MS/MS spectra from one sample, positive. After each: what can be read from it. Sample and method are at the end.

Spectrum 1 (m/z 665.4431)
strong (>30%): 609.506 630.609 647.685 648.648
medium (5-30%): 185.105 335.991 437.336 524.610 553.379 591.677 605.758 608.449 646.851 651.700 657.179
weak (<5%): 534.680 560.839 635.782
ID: Ion formula probably C39H58FN4O4+. Some main peaks are unassigned, so the spectrum may be mixed. Retention time: 54.9 min.

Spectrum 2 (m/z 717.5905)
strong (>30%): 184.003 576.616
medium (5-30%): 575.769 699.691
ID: Ion formula probably C40H82N2O6P+. Retention time: 54.2 min.

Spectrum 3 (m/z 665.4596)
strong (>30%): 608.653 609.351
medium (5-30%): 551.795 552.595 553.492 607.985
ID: Ion formula probably C42H64O4P+. The selected precursor is its M+2 isotope peak. Retention time: 58.4 min.

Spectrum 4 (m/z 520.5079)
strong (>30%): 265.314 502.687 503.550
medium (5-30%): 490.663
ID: Ion formula probably C34H66NO2+. Some main peaks are unassigned, so the spectrum may be mixed. Retention time: 55.4 min.

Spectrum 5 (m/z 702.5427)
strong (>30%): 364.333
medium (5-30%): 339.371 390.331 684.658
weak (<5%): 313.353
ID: C39H77NO7P+; most likely C39H76NO7P as [M+H]+. No structure assigned. Likely class: Glycerophospholipids. This scan alone may not settle the call. Retention time: 57.8 min.

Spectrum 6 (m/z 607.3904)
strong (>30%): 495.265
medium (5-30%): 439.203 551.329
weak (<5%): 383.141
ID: Fragment formulas: 551.329 C34H48O4P+, 495.265 C30H40O4P+, 439.203 C26H32O4P+. C38H56O4P+; most likely C38H55O4P as [M+H]+. No structure assigned. Likely class: Organic phosphoric acids and derivatives. Retention time: 54.8 min.
Chance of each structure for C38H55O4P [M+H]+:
16% CC(C)(C)c1ccc(OP(=O)(Oc2ccc(C(C)(C)C)cc2C(C)(C)C)Oc2ccc(C(C)(C)C)cc2C(C)(C)C)cc1 (in silico)
4% (2-tert-butylphenyl) bis(2,4-ditert-butylphenyl) phosphate, CC(C)(C)c1ccc(OP(=O)(Oc2ccccc2C(C)(C)C)Oc2ccc(C(C)(C)C)cc2C(C)(C)C)c(C(C)(C)C)c1
80% not listed

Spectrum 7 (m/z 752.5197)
strong (>30%): 146.982 184.073 569.458
medium (5-30%): 91.054 93.070 95.085 97.101 105.070 107.085 109.101 119.085 121.101 133.101 135.117 325.274 547.471 568.506 611.499
ID: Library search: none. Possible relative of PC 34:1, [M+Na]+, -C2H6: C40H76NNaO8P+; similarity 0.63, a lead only. Tentative formulas, best first: C40H76NNaO8P+ (100% of fragment height). Low-mass fragments fit 121.101 C9H13+, 95.085 C7H11+, 91.054 C7H7+. Retention time: 52.1 min.

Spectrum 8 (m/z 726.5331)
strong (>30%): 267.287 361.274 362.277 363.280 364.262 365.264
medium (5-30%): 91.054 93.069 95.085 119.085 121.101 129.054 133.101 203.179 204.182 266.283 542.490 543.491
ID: Ion formula probably C41H75NO7P+. The selected precursor is its M+2 isotope peak. Retention time: 55.2 min.

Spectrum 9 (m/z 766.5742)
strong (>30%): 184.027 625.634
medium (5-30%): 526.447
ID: Ion formula probably C44H81NO7P+. This scan alone may not settle the call. Retention time: 55.7 min.

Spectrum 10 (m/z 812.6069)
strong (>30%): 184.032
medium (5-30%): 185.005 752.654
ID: Ion formula probably C46H85NO8P+. The selected precursor is its M+2 isotope peak. Retention time: 57.1 min.

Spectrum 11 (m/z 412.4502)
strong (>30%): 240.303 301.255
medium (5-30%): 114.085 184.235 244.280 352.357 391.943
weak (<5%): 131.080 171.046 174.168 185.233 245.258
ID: Ion formula C27H58NO+; adduct and structure open. This scan alone may not settle the call. Some main peaks are unassigned, so the spectrum may be mixed. Retention time: 53.2 min.

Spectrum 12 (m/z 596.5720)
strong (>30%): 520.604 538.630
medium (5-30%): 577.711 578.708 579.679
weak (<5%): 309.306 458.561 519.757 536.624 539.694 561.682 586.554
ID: Reads as inorganic or metal-containing ion. Retention time: 55.4 min.

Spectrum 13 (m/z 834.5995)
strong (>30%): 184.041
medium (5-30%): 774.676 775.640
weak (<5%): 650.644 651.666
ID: Ion formula probably C48H85NO8P+. This scan alone may not settle the call. Some main peaks are unassigned, so the spectrum may be mixed. Retention time: 56.3 min.

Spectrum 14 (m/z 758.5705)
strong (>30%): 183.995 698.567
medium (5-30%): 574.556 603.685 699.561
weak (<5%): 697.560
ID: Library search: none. Tentative formulas, best first: C42H81NO8P+ (72% of fragment height). Retention time: 57.0 min.

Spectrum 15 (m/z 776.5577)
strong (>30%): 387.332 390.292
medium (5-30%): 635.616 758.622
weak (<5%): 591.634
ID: Ion formula C45H79NO7P+; adduct and structure open. Likely class: Glycerophospholipids. This scan alone may not settle the call. Retention time: 56.0 min.

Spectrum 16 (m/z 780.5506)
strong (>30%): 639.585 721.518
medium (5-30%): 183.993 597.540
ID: C42H80NNaO8P+; most likely C42H80NO8P as [M+Na]+. No structure assigned. Likely class: Glycerophospholipids. This scan alone may not settle the call. Retention time: 55.6 min.

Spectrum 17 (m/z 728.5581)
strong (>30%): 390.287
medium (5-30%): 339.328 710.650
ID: Ion formula probably C41H79NO7P+. Retention time: 58.2 min.

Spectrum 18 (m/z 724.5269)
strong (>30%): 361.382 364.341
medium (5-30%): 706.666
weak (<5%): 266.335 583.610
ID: Ion formula C41H75NO7P+; adduct and structure open. This scan alone may not settle the call. Some main peaks are unassigned, so the spectrum may be mixed. Retention time: 55.2 min.

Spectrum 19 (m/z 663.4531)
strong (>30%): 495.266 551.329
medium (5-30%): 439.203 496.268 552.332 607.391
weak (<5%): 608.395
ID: [M+H]+ of C42H63O4P; best candidate, uncertain: Tris(2,4-di-tert-butylphenyl)phosphate, CC(C)(C)c1ccc(OP(=O)(Oc2ccc(C(C)(C)C)cc2C(C)(C)C)Oc2ccc(C(C)(C)C)cc2C(C)(C)C)c(C(C)(C)C)c1. Likely class: Organic phosphoric acids and derivatives. Retention time: 58.3 min.
Chance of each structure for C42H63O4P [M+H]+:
64% Tris(2,4-di-tert-butylphenyl)phosphate, CC(C)(C)c1ccc(OP(=O)(Oc2ccc(C(C)(C)C)cc2C(C)(C)C)Oc2ccc(C(C)(C)C)cc2C(C)(C)C)c(C(C)(C)C)c1
36% not listed

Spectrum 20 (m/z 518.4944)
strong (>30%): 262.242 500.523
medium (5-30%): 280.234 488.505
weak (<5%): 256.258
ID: Ion formula C34H64NO2+; adduct and structure open. This scan alone may not settle the call. Some main peaks are unassigned, so the spectrum may be mixed. Retention time: 52.5 min.

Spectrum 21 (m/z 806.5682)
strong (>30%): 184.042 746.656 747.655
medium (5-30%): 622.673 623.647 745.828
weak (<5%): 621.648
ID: Ion formula probably C46H81NO8P+. Some main peaks are unassigned, so the spectrum may be mixed. Retention time: 53.5 min.

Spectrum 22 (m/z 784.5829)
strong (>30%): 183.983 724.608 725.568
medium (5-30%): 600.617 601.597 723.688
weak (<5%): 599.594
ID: Ion formula probably C44H83NO8P+. Retention time: 56.4 min.

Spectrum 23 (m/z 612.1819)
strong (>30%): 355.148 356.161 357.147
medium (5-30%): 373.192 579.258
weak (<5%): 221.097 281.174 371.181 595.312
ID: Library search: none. Tentative formulas, best first: C29H30N3O12+ (78% of fragment height). Retention time: 58.3 min.

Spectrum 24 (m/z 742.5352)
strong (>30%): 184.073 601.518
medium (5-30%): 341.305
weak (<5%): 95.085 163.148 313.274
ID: Peaks explained: 601.518 C39H69O4+, 341.305 C21H41O3+, 184.073 C5H15NO4P+, 95.085 C7H11+. Ion formula probably C41H77NO8P+. Likely class: Glycerophospholipids. Retention time: 55.6 min.

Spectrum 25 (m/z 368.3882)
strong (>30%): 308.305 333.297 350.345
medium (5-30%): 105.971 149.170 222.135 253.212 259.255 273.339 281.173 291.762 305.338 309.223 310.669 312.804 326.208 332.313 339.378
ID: Ion formula probably C24H50NO+. This scan alone may not settle the call. Retention time: 52.1 min.

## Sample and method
Species: Homo sapiens
Instrument: LTQ Orbitrap Velos
Method: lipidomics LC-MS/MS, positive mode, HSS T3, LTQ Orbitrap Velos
Material: primary lung fibroblasts
Time: 12 h
Treatment: mock infection (no virus)
Dataset: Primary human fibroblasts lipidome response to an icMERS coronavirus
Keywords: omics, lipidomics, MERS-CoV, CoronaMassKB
